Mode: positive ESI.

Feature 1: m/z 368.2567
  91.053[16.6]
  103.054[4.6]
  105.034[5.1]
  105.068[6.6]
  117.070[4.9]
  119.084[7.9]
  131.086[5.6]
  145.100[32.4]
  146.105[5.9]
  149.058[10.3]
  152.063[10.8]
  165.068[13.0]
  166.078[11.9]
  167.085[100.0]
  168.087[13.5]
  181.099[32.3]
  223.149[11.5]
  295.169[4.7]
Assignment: Ion formula probably C24H34NO2+. Likely class: Benzene and substituted derivatives. RT = 4.8 min.
Peaks:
  m/z 295.169 C20H23O2+ loss of C4H11N
  m/z 223.149 C17H19+
  m/z 181.099 C14H13+
  m/z 167.085 C13H11+
  m/z 165.068 C13H9+
  m/z 149.058 C9H9O2+
  m/z 145.100 C11H13+
  m/z 131.086 C10H11+
  m/z 119.084 C9H11+
  m/z 117.070 C9H9+
  m/z 105.068 C8H9+
  m/z 105.034 C7H5O+
  m/z 103.054 C8H7+
  m/z 91.053 C7H7+

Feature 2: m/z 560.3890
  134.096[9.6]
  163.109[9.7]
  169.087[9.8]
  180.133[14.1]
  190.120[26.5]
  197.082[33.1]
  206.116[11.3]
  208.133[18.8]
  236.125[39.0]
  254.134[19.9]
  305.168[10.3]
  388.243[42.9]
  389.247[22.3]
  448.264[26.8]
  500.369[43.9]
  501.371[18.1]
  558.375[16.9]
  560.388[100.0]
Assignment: Likely formula C31H55NO6 ([M+Na]+, ion C31H55NNaO6+). RT = 7.9 min.
Peaks:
  m/z 560.388 C31H55NNaO6+ (precursor)
  m/z 500.369 C29H51NNaO4+ loss of C2H4O2
  m/z 448.264 C23H39NNaO6+
  m/z 388.243 C21H35NNaO4+
  m/z 305.168 C16H26NaO4+
  m/z 254.134 C11H21NNaO4+
  m/z 208.133 C12H18NO2+
  m/z 197.082 C10H13O4+
  m/z 180.133 C9H19NNaO+
  m/z 163.109 C9H16NaO+
  m/z 134.096 C9H12N+

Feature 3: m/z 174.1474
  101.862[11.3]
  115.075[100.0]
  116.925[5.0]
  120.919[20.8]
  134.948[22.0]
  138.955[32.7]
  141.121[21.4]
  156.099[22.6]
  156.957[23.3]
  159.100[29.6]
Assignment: Ion formula probably C9H20NO2+. Much of the strong signal is not assigned to this ion. RT = 1.1 min

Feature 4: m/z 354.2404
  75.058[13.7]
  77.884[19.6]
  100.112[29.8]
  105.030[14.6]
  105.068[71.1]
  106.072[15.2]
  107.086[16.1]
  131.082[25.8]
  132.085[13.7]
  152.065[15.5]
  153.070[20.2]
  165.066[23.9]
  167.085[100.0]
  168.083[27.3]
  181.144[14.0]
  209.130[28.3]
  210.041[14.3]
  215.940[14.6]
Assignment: [M+H]+ of C23H31NO2; best candidate, uncertain: Proadifen, CCCC(C(=O)OCCN(CC)CC)(c1ccccc1)c1ccccc1. Much of the strong signal is not assigned to this ion. RT = 4.5 min

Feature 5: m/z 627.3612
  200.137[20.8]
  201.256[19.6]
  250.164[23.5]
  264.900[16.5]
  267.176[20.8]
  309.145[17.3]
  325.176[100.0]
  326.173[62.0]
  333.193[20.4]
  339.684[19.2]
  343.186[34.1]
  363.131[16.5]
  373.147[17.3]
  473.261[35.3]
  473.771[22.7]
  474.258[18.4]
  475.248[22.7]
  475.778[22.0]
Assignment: [2M+Na]+ of C19H26O3; a weak lead is formestane, CC12CCC3C(CCC4=C(O)C(=O)CCC43C)C1CCC2=O or something close to it. Another ion of the same compound would help confirm this. RT = 5.0 min.
Peaks:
  m/z 473.261 C29H38NaO4+
  m/z 267.176 C19H23O+

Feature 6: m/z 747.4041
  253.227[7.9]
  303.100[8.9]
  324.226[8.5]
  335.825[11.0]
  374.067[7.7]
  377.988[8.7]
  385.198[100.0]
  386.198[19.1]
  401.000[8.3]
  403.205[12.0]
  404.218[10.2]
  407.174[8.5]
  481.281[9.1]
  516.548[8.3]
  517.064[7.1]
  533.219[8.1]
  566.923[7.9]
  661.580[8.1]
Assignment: Ion formula C42H60NaO10+; adduct and structure open. This scan alone may not settle the call. RT = 4.0 min.
Peaks:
  m/z 533.219 C29H34NaO8+

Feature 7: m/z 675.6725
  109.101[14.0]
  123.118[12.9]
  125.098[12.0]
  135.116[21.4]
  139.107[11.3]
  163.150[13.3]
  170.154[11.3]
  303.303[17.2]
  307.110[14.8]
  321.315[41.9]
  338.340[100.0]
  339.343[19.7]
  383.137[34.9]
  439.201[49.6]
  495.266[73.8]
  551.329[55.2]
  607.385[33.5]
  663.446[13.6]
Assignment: Ion formula probably C44H87N2O2+. Another ion of the same compound would help confirm this. Much of the strong signal is not assigned to this ion. RT = 8.2 min

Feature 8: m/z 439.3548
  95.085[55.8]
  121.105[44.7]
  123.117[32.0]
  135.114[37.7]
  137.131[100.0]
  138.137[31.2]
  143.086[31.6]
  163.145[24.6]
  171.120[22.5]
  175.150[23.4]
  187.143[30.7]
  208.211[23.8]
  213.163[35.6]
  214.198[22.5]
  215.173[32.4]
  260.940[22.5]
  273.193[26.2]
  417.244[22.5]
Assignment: Ion formula probably C30H47O2+. Much of the strong signal is not assigned to this ion. RT = 6.9 min

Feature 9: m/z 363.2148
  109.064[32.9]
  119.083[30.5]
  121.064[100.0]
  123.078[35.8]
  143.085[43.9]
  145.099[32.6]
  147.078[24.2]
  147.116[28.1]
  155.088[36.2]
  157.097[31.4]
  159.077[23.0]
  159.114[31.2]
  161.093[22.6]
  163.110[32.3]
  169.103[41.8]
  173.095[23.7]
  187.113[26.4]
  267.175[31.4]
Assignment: [M+H]+ of C21H30O5, probably Hydrocortisone, CC12CCC(=O)C=C1CCC1C2C(O)CC2(C)C1CCC2(O)C(=O)CO. Likely class: Steroids and steroid derivatives. RT = 3.9 min.
Candidates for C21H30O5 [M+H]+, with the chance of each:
  Hydrocortisone, CC12CCC(=O)C=C1CCC1C2C(O)CC2(C)C1CCC2(O)C(=O)CO 71%
  CC12CCC(=O)C=C1CCC1(O)C2CCC2(C)C1CCC2(O)C(=O)CO 4%
  not listed 25%
Peaks:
  m/z 267.175 C19H23O+ loss of C2H8O4
  m/z 187.113 C13H15O+
  m/z 173.095 C12H13O+
  m/z 163.110 C11H15O+
  m/z 147.116 C11H15+
  m/z 147.078 C10H11O+
  m/z 145.099 C11H13+
  m/z 143.085 C11H11+
  m/z 121.064 C8H9O+
  m/z 109.064 C7H9O+

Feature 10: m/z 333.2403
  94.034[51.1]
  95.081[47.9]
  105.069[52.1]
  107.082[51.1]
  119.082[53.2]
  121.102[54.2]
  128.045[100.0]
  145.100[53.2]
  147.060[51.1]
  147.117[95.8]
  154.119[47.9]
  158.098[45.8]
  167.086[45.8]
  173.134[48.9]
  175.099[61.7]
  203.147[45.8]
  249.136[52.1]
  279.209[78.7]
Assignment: Ion formula probably C21H33O3+. This scan alone may not settle the call. Much of the strong signal is not assigned to this ion. RT = 4.8 min

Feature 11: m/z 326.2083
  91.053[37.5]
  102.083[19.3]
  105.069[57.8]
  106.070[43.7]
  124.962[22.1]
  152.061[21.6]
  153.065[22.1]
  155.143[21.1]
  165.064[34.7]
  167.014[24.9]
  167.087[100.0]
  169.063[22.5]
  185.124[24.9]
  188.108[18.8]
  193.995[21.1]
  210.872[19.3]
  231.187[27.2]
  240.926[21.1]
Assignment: Ion formula probably C21H28NO2+. RT = 4.5 min

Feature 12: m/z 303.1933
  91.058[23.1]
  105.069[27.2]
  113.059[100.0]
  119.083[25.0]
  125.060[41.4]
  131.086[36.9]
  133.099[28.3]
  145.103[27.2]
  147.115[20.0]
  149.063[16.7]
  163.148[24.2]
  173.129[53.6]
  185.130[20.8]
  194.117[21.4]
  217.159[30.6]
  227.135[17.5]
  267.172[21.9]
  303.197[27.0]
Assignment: Ion formula probably C19H27O3+. Much of the strong signal is not assigned to this ion. RT = 5.0 min

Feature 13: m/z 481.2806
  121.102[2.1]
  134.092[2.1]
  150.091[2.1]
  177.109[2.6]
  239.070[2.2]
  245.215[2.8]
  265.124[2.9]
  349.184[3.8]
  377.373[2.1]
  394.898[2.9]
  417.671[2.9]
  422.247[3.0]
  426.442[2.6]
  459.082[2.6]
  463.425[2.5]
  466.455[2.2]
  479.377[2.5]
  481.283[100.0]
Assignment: Ion formula probably C30H38N2NaO2+. Another ion of the same compound would help confirm this. RT = 8.1 min

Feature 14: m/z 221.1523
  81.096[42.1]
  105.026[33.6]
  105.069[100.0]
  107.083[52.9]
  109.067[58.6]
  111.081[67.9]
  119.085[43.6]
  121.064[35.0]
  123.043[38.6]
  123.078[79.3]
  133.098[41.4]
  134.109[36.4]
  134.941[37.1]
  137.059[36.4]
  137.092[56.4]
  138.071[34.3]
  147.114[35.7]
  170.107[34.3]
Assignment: Ion formula probably C14H21O2+. Much of the strong signal is not assigned to this ion. RT = 6.4 min

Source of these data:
MS platform: maXis
Run type: standard
Dose: 10 µM
Extract: methanol
Title: NIH Pharmacologically Active Library
Repository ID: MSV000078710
